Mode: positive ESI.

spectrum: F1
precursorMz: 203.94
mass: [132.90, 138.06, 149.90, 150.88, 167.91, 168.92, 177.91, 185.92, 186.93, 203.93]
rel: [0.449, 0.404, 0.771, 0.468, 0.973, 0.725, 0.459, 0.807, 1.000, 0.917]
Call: Reads as inorganic or metal-containing ion. Confidence 0.65. It comes off at 810 s.

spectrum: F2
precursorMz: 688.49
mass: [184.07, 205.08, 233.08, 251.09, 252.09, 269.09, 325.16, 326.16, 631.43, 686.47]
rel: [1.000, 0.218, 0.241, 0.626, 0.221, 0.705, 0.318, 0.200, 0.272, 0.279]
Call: Ion formula probably C37H71NO8P+. It comes off at 563 s.

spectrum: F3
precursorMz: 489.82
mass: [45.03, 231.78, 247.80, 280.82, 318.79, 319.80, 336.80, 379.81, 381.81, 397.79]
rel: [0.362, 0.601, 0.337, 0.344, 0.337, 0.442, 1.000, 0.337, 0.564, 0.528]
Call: Reads as inorganic or metal-containing ion. Confidence 0.65. It comes off at 780 s.

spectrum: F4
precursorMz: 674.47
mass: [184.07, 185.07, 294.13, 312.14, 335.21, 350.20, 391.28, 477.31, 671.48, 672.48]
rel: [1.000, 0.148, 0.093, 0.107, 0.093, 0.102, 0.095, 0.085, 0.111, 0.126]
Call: Ion formula probably C36H69NO8P+. It comes off at 574 s.

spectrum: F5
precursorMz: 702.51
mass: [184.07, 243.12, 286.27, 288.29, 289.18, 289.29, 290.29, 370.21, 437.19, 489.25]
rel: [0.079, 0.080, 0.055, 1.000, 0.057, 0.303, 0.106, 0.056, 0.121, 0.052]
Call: Ion formula probably C38H73NO8P+. It comes off at 309 s.

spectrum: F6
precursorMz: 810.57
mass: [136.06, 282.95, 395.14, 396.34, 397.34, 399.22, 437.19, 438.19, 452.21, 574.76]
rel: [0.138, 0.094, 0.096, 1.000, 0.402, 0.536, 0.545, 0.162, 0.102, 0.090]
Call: Ion formula probably C45H81NO9P+. It comes off at 348 s.

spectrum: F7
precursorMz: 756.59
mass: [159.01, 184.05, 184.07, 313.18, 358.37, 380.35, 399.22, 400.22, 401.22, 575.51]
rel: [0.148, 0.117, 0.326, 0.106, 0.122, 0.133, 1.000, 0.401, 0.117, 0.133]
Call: Ion formula probably C43H83NO7P+. It comes off at 397 s.

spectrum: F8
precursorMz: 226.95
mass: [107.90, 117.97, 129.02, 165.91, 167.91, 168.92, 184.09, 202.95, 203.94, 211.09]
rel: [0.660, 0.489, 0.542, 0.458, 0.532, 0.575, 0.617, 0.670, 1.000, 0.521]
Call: Reads as inorganic or metal-containing ion. Confidence 0.65. It comes off at 804 s.

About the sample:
Organism or sample type: Homo sapiens
Acquired on: maXis
Study design: Longitudinal sputum samples from cystic fibrosis patients were analysed by LC-MS/MS to see how pulmonary exacerbations change the sputum metabolome. Samples come from several patients across clinical states (exacerbation, treatment, post-treatment, stable).
Sample metadata: material: sputum; extract: ethyl acetate then methanol; clinical group: cystic fibrosis
Data set: Old Sputum Longitudinal
